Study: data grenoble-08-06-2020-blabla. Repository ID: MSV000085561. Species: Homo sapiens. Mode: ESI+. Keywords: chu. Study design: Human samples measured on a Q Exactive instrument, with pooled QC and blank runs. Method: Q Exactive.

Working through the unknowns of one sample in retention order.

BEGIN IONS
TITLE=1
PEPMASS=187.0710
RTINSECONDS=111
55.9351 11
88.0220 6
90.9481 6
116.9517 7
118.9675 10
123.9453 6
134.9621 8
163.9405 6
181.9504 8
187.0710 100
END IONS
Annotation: Formula: undetermined. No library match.

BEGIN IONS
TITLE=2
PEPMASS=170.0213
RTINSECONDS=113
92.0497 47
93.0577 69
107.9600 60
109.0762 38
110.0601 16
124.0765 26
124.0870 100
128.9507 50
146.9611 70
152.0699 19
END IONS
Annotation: Ion formula probably C5H9KNO3+. This ion alone may not settle the call.

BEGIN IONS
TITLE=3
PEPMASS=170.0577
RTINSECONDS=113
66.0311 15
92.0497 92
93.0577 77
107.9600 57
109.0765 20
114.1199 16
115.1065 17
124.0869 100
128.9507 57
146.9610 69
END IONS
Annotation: Ion formula probably C6H13KNO2+. This ion alone may not settle the call.

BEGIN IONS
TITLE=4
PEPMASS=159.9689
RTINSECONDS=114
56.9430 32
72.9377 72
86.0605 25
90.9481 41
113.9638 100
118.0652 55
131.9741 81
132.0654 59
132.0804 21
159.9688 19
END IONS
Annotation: Reads as inorganic or metal-containing ion.

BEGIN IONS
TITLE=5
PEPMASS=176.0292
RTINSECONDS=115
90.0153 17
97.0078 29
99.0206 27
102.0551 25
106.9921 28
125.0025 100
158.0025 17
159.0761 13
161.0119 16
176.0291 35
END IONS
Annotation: Formula: undetermined. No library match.

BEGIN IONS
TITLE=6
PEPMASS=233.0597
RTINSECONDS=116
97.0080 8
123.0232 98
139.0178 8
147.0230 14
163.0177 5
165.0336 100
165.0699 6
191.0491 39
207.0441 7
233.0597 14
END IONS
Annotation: Mass differences fit C2H2O to 191.0491. Candidate ion formulas, none certain: C16H9O2+, score 0.88. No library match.

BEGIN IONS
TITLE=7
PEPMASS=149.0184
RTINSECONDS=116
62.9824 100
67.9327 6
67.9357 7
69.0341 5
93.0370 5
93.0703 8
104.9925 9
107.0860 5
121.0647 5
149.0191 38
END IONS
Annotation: Reads as inorganic or metal-containing ion. This scan alone may not settle the call.

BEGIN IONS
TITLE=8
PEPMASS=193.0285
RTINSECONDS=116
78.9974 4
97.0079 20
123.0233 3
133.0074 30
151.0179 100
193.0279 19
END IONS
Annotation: Mass differences fit C2H2O to 151.0179, C2H4O2 to 133.0074. Formula: undetermined. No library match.
